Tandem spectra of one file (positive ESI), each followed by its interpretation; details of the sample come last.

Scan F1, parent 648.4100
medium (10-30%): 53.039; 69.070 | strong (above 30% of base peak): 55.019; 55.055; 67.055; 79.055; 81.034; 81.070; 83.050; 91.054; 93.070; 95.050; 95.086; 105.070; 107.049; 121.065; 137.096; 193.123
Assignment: Tentative composition C36H58NO9+. Estimated probability 0.82. Energy setting: 27.5.
Peaks:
193.123 C12H17O2+
137.096 C9H13O+
121.065 C8H9O+
107.049 C7H7O+
105.070 C8H9+
95.086 C7H11+
95.050 C6H7O+
93.070 C7H9+
91.054 C7H7+
83.050 C5H7O+
81.070 C6H9+
81.034 C5H5O+
79.055 C6H7+
69.070 C5H9+
67.055 C5H7+
55.055 C4H7+
55.019 C3H3O+
53.039 C4H5+

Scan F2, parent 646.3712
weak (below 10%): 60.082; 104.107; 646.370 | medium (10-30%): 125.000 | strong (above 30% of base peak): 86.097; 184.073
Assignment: Tentative composition C30H58NNaO10P+. Estimated probability 0.65. Energy setting: 27.5.
Peaks:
646.370 precursor
86.097 C5H12N+
60.082 C3H10N+

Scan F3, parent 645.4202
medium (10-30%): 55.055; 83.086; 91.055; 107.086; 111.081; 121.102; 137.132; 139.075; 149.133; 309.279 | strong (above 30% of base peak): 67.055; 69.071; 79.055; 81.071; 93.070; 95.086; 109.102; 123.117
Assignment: Low-mass fragments fit 149.133 C11H17+, 137.132 C10H17+, 123.117 C9H15+, 121.102 C9H13+, 111.081 C7H11O+, 109.102 C8H13+, 107.086 C8H11+, 95.086 C7H11+, 93.070 C7H9+, 91.055 C7H7+. Commonly read as 91.055 (benzyl or tropylium), though other structures fit. Energy setting: 27.5.

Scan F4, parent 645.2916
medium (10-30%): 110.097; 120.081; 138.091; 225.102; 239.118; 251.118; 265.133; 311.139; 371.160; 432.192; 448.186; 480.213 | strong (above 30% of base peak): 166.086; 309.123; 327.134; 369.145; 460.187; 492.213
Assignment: [M+H]+ of C35H40N4O8; a weak lead is C=CC1=C(C)C(CC2=NC(=C3c4[nH]c(Cc5[nH]c(C=O)c(C)c5CCO)c(C)c4C(=O)C3C(=O)OC)C(CCC(=O)O)C2C)NC1=O or something close to it. Class: Tetrapyrroles and derivatives. Estimated probability 0.51. Energy setting: 27.5.
Peaks:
492.213 C27H30N3O6+ loss of C8H11NO2
480.213 C26H30N3O6+ loss of C9H11NO2
460.187 C26H26N3O5+ loss of C9H15NO3
448.186 C25H26N3O5+ loss of C10H15NO3
432.192 C25H26N3O4+
371.160 C20H23N2O5+
369.145 C20H21N2O5+
327.134 C18H19N2O4+
311.139 C18H19N2O3+
309.123 C18H17N2O3+
265.133 C17H17N2O+
251.118 C16H15N2O+
239.118 C15H15N2O+
225.102 C14H13N2O+
166.086 C9H12NO2+
138.091 C8H12NO+
120.081 C8H10N+
110.097 C7H12N+
Structure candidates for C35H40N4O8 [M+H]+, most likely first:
0.17 C=CC1=C(C)C(CC2=NC(=C3c4[nH]c(Cc5[nH]c(C=O)c(C)c5CCO)c(C)c4C(=O)C3C(=O)OC)C(CCC(=O)O)C2C)NC1=O
0.83 other

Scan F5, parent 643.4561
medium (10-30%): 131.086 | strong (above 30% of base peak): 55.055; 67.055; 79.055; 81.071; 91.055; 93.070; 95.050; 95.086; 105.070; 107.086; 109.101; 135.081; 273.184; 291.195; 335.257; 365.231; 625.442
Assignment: Tentative composition C39H63O7+. Estimated probability 0.89. Energy setting: 27.5.
Peaks:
291.195 C18H27O3+
273.184 C18H25O2+
135.081 C9H11O+
131.086 C10H11+
109.101 C8H13+
107.086 C8H11+
105.070 C8H9+
95.086 C7H11+
95.050 C6H7O+
93.070 C7H9+
91.055 C7H7+
81.071 C6H9+
79.055 C6H7+
67.055 C5H7+
55.055 C4H7+

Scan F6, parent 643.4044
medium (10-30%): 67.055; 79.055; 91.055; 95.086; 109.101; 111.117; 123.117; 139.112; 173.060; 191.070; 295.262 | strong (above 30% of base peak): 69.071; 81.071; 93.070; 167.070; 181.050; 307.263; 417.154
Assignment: Tentative composition C34H59O11+. Estimated probability 0.57. Energy setting: 27.5.
Peaks:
307.263 C20H35O2+
191.070 C11H11O3+
181.050 C9H9O4+
173.060 C11H9O2+
167.070 C9H11O3+
139.112 C9H15O+
123.117 C9H15+
111.117 C8H15+
109.101 C8H13+
95.086 C7H11+
93.070 C7H9+
91.055 C7H7+
81.071 C6H9+
79.055 C6H7+
69.071 C5H9+
67.055 C5H7+

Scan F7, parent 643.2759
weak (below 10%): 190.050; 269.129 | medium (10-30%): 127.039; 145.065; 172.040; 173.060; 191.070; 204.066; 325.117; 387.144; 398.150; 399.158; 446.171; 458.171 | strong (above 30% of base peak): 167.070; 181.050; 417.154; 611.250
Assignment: Tentatively Ep-PxB-6, C=CC1=C(C)C(=Cc2[nH]c(C3c4[nH]c(Cc5[nH]c(C=O)c(C)c5CCO)c(C)c4C(=O)C3C(=O)OC)c(CCC(=O)O)c2C)NC1=O (C35H38N4O8, [M+H]+). Class: Tetrapyrroles and derivatives. Estimated probability 0.56. Energy setting: 27.5.
Peaks:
611.250 C34H35N4O7+ loss of CH4O
458.171 C26H24N3O5+ loss of C9H15NO3
446.171 C25H24N3O5+ loss of C10H15NO3
417.154 C22H25O8+
399.158 C24H21N3O3+•
398.150 C24H20N3O3+
387.144 C21H23O7+
269.129 C16H17N2O2+
204.066 C11H10NO3+
191.070 C11H11O3+
190.050 C10H8NO3+
181.050 C9H9O4+
173.060 C11H9O2+
172.040 C10H6NO2+
167.070 C9H11O3+
145.065 C10H9O+
127.039 C6H7O3+
Structure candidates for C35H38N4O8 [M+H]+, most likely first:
0.56 Ep-PxB-6, C=CC1=C(C)C(=Cc2[nH]c(C3c4[nH]c(Cc5[nH]c(C=O)c(C)c5CCO)c(C)c4C(=O)C3C(=O)OC)c(CCC(=O)O)c2C)NC1=O
0.44 other

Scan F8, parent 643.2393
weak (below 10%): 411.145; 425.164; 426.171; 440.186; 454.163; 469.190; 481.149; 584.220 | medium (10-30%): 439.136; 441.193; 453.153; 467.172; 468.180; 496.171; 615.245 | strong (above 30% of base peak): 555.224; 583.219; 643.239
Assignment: Ion C34H35N4O9+, likely [M+H]+ of C34H34N4O9; structure open. Estimated probability 0.80. Energy setting: 27.5.
Peaks:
643.239 precursor
615.245 C33H35N4O8+ loss of CO
583.219 C32H31N4O7+ loss of C2H4O2
555.224 C31H31N4O6+ loss of C3H4O3
496.171 C25H26N3O8+ loss of C9H9NO
468.180 C29H26NO5+ loss of C5H9N3O4
453.153 C23H23N3O7+•
441.193 C26H25N4O3+
440.186 C28H26NO4+
426.171 C27H24NO4+

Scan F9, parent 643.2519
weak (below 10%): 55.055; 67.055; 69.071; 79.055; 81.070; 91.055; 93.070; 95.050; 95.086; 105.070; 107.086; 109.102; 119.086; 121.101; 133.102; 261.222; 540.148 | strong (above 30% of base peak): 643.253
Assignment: Low-mass fragments fit 133.102 C10H13+, 121.101 C9H13+, 119.086 C9H11+, 109.102 C8H13+, 105.070 C8H9+, 95.086 C7H11+, 95.050 C6H7O+, 93.070 C7H9+. Energy setting: 27.5.

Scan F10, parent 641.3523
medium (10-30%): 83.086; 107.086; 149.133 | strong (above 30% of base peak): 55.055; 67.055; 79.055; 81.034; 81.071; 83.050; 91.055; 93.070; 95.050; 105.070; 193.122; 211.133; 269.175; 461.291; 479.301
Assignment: Tentative composition C33H53O12+. Estimated probability 0.77. Energy setting: 27.5.
Peaks:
479.301 C27H43O7+ loss of C6H10O5
461.291 C27H41O6+ loss of C6H12O6
269.175 C15H25O4+
211.133 C12H19O3+
193.122 C12H17O2+
149.133 C11H17+
107.086 C8H11+
105.070 C8H9+
95.050 C6H7O+
93.070 C7H9+
91.055 C7H7+
83.086 C6H11+
83.050 C5H7O+
81.071 C6H9+
81.034 C5H5O+
79.055 C6H7+
67.055 C5H7+
55.055 C4H7+

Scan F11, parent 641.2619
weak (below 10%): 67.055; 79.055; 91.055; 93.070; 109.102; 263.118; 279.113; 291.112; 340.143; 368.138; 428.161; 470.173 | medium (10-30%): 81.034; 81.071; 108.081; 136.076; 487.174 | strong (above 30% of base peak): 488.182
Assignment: Low-mass fragments fit 136.076 C8H10NO+, 108.081 C7H10N+, 93.070 C7H9+. Energy setting: 27.5.

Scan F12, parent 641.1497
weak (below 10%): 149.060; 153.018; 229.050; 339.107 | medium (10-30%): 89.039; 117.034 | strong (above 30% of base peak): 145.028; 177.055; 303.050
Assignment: [M+H]+ of C31H28O15; a weak lead is Quercetin-3-O-(6"-feruloyl)-.beta.-galactopyranoside, COc1cc(C=CC(=O)OCC2OC(Oc3c(-c4ccc(O)c(O)c4)oc4cc(O)cc(O)c4c3=O)C(O)C(O)C2O)ccc1O or something close to it. Class: Flavonoids. Estimated probability 0.52. Energy setting: 27.5.
Peaks:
339.107 C16H19O8+
303.050 C15H11O7+
177.055 C10H9O3+
153.018 C7H5O4+
149.060 C9H9O2+
145.028 C9H5O2+
117.034 C8H5O+
89.039 C7H5+
Structure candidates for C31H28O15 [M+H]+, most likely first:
0.15 Quercetin-3-O-(6"-feruloyl)-.beta.-galactopyranoside, COc1cc(C=CC(=O)OCC2OC(Oc3c(-c4ccc(O)c(O)c4)oc4cc(O)cc(O)c4c3=O)C(O)C(O)C2O)ccc1O
0.85 other

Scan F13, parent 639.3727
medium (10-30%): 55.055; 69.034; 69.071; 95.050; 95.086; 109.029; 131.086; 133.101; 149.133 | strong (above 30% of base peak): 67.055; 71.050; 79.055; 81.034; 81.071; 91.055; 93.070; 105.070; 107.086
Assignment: Low-mass fragments fit 149.133 C11H17+, 133.101 C10H13+, 131.086 C10H11+, 109.029 C6H5O2+, 107.086 C8H11+, 105.070 C8H9+, 95.086 C7H11+, 95.050 C6H7O+, 93.070 C7H9+, 91.055 C7H7+. Commonly read as 91.055 (benzyl or tropylium), though other structures fit. Energy setting: 27.5.

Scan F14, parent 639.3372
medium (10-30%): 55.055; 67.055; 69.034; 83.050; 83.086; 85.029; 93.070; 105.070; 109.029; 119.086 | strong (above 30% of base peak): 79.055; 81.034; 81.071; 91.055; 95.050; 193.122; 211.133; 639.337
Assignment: Tentative composition C33H51O12+. Estimated probability 0.81. Energy setting: 27.5.
Peaks:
639.337 precursor
211.133 C12H19O3+
193.122 C12H17O2+
119.086 C9H11+
109.029 C6H5O2+
105.070 C8H9+
95.050 C6H7O+
93.070 C7H9+
91.055 C7H7+
85.029 C4H5O2+
83.086 C6H11+
83.050 C5H7O+
81.071 C6H9+
81.034 C5H5O+
79.055 C6H7+
69.034 C4H5O+
67.055 C5H7+
55.055 C4H7+

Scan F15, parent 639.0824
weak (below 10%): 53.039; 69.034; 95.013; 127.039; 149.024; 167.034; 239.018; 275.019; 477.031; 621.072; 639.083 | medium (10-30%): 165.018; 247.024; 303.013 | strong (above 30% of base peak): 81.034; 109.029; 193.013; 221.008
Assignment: Low-mass fragments fit 127.039 C6H7O3+, 109.029 C6H5O2+. Energy setting: 27.5.

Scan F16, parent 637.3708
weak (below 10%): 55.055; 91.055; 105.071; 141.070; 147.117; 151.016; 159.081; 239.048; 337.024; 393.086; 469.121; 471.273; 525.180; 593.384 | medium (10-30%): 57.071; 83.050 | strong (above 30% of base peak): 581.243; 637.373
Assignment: Tentative composition C36H54NaO8+. Energy setting: 27.5.

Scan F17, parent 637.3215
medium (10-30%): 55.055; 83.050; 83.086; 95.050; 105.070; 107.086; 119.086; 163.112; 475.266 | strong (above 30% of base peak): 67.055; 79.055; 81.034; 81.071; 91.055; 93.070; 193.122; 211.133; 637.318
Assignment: Low-mass fragments fit 163.112 C11H15O+, 119.086 C9H11+, 107.086 C8H11+, 105.070 C8H9+, 95.050 C6H7O+, 93.070 C7H9+, 91.055 C7H7+, 83.086 C6H11+. Commonly read as 91.055 (benzyl or tropylium), though other structures fit. Energy setting: 27.5.

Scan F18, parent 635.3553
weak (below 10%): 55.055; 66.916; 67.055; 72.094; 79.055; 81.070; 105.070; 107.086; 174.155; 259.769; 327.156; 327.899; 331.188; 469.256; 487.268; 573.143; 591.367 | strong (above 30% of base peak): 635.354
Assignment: Tentative composition C36H52NaO8+. Estimated probability 0.83. Energy setting: 27.5.
Peaks:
635.354 precursor
591.367 C35H52NaO6+ loss of CO2
469.256 C26H38NaO6+ loss of C10H14O2
331.188 C18H28NaO4+
327.156 C18H24NaO4+
107.086 C8H11+
105.070 C8H9+
81.070 C6H9+
79.055 C6H7+
67.055 C5H7+
55.055 C4H7+

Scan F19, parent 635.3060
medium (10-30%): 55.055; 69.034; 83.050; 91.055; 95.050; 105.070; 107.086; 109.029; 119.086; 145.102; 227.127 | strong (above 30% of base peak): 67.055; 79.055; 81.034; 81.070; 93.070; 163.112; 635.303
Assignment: Low-mass fragments fit 163.112 C11H15O+, 145.102 C11H13+, 119.086 C9H11+, 109.029 C6H5O2+, 107.086 C8H11+, 105.070 C8H9+, 95.050 C6H7O+, 93.070 C7H9+, 91.055 C7H7+. Commonly read as 91.055 (benzyl or tropylium), though other structures fit. Energy setting: 27.5.

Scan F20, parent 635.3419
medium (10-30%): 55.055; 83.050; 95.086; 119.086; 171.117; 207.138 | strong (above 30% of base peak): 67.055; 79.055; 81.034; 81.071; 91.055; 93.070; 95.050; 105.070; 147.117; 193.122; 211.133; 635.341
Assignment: Tentative composition C34H51O11+. Estimated probability 0.81. Energy setting: 27.5.
Peaks:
635.341 precursor
211.133 C12H19O3+
207.138 C13H19O2+
193.122 C12H17O2+
171.117 C13H15+
147.117 C11H15+
119.086 C9H11+
105.070 C8H9+
95.086 C7H11+
95.050 C6H7O+
93.070 C7H9+
91.055 C7H7+
83.050 C5H7O+
81.071 C6H9+
81.034 C5H5O+
79.055 C6H7+
67.055 C5H7+
55.055 C4H7+

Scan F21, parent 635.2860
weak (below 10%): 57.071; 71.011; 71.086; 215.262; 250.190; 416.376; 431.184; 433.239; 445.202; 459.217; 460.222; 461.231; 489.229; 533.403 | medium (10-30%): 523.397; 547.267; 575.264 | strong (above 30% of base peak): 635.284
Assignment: Losses from the precursor: C2H4O2 to 575.264, C6H10O4 to 489.229. Energy setting: 27.5.

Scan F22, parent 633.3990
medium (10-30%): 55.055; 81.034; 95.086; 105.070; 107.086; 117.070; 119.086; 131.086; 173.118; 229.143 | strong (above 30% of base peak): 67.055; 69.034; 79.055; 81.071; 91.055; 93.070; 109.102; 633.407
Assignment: Low-mass fragments fit 173.118 C9H17O3+, 131.086 C10H11+, 119.086 C9H11+, 117.070 C9H9+, 109.102 C8H13+, 107.086 C8H11+, 105.070 C8H9+, 95.086 C7H11+, 93.070 C7H9+, 91.055 C7H7+. Commonly read as 91.055 (benzyl or tropylium), though other structures fit. Energy setting: 27.5.

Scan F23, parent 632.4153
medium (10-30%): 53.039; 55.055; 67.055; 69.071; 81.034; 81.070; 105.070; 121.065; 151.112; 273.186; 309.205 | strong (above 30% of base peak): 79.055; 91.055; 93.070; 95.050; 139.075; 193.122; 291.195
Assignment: Tentative composition C36H58NO8+. Estimated probability 0.88. Energy setting: 27.5.
Peaks:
291.195 C18H27O3+
273.186 C18H25O2+
193.122 C12H17O2+
151.112 C10H15O+
139.075 C8H11O2+
121.065 C8H9O+
105.070 C8H9+
95.050 C6H7O+
93.070 C7H9+
91.055 C7H7+
81.070 C6H9+
81.034 C5H5O+
79.055 C6H7+
69.071 C5H9+
67.055 C5H7+
55.055 C4H7+
53.039 C4H5+

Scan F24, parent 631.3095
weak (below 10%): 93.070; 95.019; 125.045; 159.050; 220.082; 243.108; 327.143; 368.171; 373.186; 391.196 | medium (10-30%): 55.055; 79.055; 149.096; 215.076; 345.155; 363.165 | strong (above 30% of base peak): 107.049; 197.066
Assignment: Low-mass fragments fit 149.096 C10H13O+, 107.049 C7H7O+, 93.070 C7H9+. Energy setting: 27.5.

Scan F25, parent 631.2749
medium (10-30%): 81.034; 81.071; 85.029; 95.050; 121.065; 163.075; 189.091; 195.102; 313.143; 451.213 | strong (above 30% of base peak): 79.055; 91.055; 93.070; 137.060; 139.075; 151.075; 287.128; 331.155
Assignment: Tentative composition C33H43O12+. Estimated probability 0.88. Energy setting: 27.5.
Peaks:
451.213 C27H31O6+ loss of C6H12O6
331.155 C19H23O5+
313.143 C19H21O4+
287.128 C17H19O4+
195.102 C11H15O3+
189.091 C12H13O2+
163.075 C10H11O2+
151.075 C9H11O2+
139.075 C8H11O2+
137.060 C8H9O2+
121.065 C8H9O+
95.050 C6H7O+
93.070 C7H9+
91.055 C7H7+
85.029 C4H5O2+
81.071 C6H9+
81.034 C5H5O+
79.055 C6H7+

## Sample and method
Source given for the study: Triadica sebifera
Acquired on: Q Exactive
Study: Reference metabolome of Triadica sebifera, several tissues, redundant spectra removed
